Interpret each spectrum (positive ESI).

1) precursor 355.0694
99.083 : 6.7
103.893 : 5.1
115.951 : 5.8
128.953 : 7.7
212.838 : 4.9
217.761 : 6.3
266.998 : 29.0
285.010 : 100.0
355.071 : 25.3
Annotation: Reads as siloxane background ion. This scan alone may not settle the call. Estimated probability 0.93. RT 0.2 min.

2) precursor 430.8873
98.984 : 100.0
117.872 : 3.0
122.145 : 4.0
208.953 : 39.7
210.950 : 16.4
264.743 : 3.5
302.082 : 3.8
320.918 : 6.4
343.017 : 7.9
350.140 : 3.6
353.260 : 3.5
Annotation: Reads as inorganic or metal-containing ion. Estimated probability 0.80. RT 0.2 min.

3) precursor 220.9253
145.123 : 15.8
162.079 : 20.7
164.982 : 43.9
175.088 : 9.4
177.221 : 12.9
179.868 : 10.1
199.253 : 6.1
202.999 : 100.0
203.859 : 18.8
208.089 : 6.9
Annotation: Reads as inorganic or metal-containing ion. This scan alone may not settle the call. Estimated probability 0.78. RT 0.6 min.

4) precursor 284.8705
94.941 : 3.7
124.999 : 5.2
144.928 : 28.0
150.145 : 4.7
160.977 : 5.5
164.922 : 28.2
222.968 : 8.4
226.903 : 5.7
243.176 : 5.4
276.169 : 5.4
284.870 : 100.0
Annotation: Reads as inorganic or metal-containing ion. Estimated probability 0.80. RT 1.4 min.

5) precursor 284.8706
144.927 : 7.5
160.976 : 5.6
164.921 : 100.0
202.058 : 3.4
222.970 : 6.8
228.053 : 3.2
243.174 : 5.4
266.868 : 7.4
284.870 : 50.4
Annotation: Reads as inorganic or metal-containing ion. Estimated probability 0.80. RT 2.4 min.

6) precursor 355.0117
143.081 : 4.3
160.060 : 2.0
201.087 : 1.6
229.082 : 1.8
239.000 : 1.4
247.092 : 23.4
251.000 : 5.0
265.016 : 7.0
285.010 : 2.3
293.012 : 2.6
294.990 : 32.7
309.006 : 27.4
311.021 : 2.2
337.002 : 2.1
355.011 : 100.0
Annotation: Neutral losses: CH2O2 to 309.006, C2H4O2 to 294.990. By mass alone: 143.081 C6H11N2O2+. RT 2.5 min.

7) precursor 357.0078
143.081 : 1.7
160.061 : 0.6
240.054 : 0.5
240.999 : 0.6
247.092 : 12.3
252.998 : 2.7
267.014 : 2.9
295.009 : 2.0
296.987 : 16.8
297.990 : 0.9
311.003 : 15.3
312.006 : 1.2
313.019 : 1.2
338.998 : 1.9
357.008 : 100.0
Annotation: Neutral losses: H2O to 338.998, CH2O2 to 311.003, C2H4O2 to 296.987. By mass alone: 143.081 C6H11N2O2+. RT 2.5 min.

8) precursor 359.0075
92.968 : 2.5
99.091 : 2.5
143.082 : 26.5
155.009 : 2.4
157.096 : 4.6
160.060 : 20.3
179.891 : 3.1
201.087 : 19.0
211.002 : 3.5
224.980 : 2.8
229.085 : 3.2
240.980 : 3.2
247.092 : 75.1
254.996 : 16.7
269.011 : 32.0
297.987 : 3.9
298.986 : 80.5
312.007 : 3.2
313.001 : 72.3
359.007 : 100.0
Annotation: Neutral losses: CH2O2 to 313.001, C2H4O2 to 298.986. By mass alone: 143.082 C6H11N2O2+. RT 2.6 min.

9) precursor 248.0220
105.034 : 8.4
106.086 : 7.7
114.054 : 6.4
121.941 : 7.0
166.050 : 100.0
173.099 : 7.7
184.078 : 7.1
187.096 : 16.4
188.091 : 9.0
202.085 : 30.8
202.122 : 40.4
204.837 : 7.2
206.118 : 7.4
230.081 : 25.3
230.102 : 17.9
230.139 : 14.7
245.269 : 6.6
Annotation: Best ion formula, uncertain: C8H10NO6S+. RT 2.7 min.

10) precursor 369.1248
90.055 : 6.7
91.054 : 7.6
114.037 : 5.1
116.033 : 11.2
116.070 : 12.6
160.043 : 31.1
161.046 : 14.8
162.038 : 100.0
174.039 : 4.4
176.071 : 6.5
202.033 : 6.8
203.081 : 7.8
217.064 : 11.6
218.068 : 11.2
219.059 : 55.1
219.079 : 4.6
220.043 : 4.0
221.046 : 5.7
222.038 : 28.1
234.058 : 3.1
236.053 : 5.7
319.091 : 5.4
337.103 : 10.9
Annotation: By mass alone: 116.070 C5H10NO2+, 91.054 C7H7+, 90.055 C3H8NO2+. RT 2.8 min.

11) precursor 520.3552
133.086 : 30.8
177.112 : 7.8
307.109 : 10.8 C16H20O4P+
363.172 : 100.0 C20H28O4P+
419.234 : 52.9 C24H36O4P+
475.297 : 9.7 C28H44O4P+ loss of C2H7N
Annotation: C30H51NO4P+; most likely C30H47O4P as [M+NH4]+. No structure assigned. Estimated probability 0.73. RT 2.9 min.
Possible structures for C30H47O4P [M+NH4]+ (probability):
bis(2,4-ditert-butylphenyl) ethyl phosphate, CCOP(=O)(Oc1ccc(C(C)(C)C)cc1C(C)(C)C)Oc1ccc(C(C)(C)C)cc1C(C)(C)C 36%
other 64%

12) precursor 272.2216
90.055 : 100.0 C3H8NO2+
91.053 : 3.2
95.085 : 17.4 C7H11+
98.096 : 6.9 C6H12N+
109.101 : 13.3 C8H13+
114.092 : 8.2 C6H12NO+
127.087 : 5.9
128.071 : 4.5 C6H10NO2+
132.101 : 6.6 C6H14NO2+
136.062 : 6.0
137.065 : 4.3
146.119 : 4.0
154.086 : 7.2
166.839 : 3.1
171.112 : 3.6
172.097 : 10.8 C8H14NO3+
183.176 : 3.9
221.046 : 5.9
230.139 : 10.1
254.136 : 3.8
Annotation: C15H30NO3+; most likely C15H29NO3 as [M+H]+. No structure assigned. Estimated probability 0.85. RT 3.0 min.
Possible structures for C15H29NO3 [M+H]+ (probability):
N-Dodecanoyl-N-methylglycine, CCCCCCCCCCCC(=O)N(C)CC(=O)O 13%
2-(dodecanoylamino)propanoic acid, CCCCCCCCCCCC(=O)NC(C)C(=O)O 11%
3-(dodecanoylamino)propanoic acid, CCCCCCCCCCCC(=O)NCCC(=O)O 3%
other 73%

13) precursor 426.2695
95.085 : 19.0 C7H11+
95.967 : 5.9
97.064 : 96.0 C6H9O+
98.903 : 6.1
99.044 : 100.0 C5H7O2+
101.060 : 55.1 C5H9O2+
105.034 : 10.3 C7H5O+
106.037 : 6.9
109.101 : 12.0 C8H13+
111.080 : 38.2 C7H11O+
113.059 : 63.8 C6H9O2+
115.039 : 6.5 C5H7O3+
115.075 : 31.1 C6H11O2+
119.086 : 9.2 C9H11+
123.063 : 7.6
123.080 : 47.7 C8H11O+
125.060 : 24.1 C7H9O2+
131.070 : 41.9 C6H11O3+
137.096 : 14.0 C9H13O+
137.132 : 11.1 C10H17+
138.136 : 7.8
139.075 : 7.3 C8H11O2+
139.826 : 6.3
141.091 : 6.7 C8H13O2+
157.086 : 26.2 C8H13O3+
171.101 : 12.4 C9H15O3+
215.128 : 41.7 C11H19O4+
219.823 : 6.4
303.182 : 8.7
304.178 : 12.6
313.071 : 30.4
334.653 : 6.7
407.228 : 13.0
408.226 : 9.9
414.451 : 6.1
426.272 : 30.4 C19H40NO9+ precursor
Annotation: C19H40NO9+; most likely C19H36O9 as [M+NH4]+. No structure assigned. Estimated probability 0.80. RT 3.1 min.

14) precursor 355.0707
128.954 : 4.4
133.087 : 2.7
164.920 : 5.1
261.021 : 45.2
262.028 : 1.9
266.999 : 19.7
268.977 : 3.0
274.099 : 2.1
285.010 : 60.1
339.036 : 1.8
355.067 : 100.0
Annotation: Reads as siloxane background ion. Estimated probability 0.95. RT 3.7 min.

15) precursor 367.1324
90.055 : 3.4
114.037 : 5.4 C5H8NS+
116.071 : 5.9 C5H10NO2+
160.043 : 100.0 C6H10NO2S+ (*C1NC(C(=O)O)C(C)(C)S1)
176.071 : 6.6 C10H10NO2+
200.038 : 6.6 C8H10NO3S+
203.082 : 5.1 C11H11N2O2+
208.097 : 7.5 C11H14NO3+ (*C(NC(=O)Cc1ccccc1)C(=O)OC)
217.064 : 48.2
220.043 : 18.8 C11H10NO2S+
232.064 : 5.6 C9H14NO4S+ (*C(C(=O)OC)C1NC(C(=O)O)C(C)(C)S1)
234.059 : 8.6 C12H12NO2S+
317.096 : 5.3 C16H17N2O3S+ loss of CH6O2
335.106 : 30.1 C16H19N2O4S+ loss of CH4O
367.132 : 4.1 C17H23N2O5S+ precursor
Annotation: [M+H]+ of C17H22N2O5S, probably COC(=O)C(NC(=O)Cc1ccccc1)C1NC(C(=O)O)C(C)(C)S1. Class: Carboxylic acids and derivatives. Estimated probability 0.72. RT 3.8 min.
Possible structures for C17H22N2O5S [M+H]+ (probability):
COC(=O)C(NC(=O)Cc1ccccc1)C1NC(C(=O)O)C(C)(C)S1 72%
other 28%

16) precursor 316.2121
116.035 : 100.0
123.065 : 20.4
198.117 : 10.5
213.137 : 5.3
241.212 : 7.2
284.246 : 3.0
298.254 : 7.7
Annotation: Ion formula C16H30NO5+; adduct and structure open. This scan alone may not settle the call. RT 3.9 min.

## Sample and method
Source: Homo sapiens
Acquired on: LTQ Orbitrap Velos
Run details: material: primary lung fibroblasts; treatment: mock infection (no virus); method: lipidomics LC-MS/MS, positive mode, HSS T3, LTQ Orbitrap Velos; time: 48 h
Title: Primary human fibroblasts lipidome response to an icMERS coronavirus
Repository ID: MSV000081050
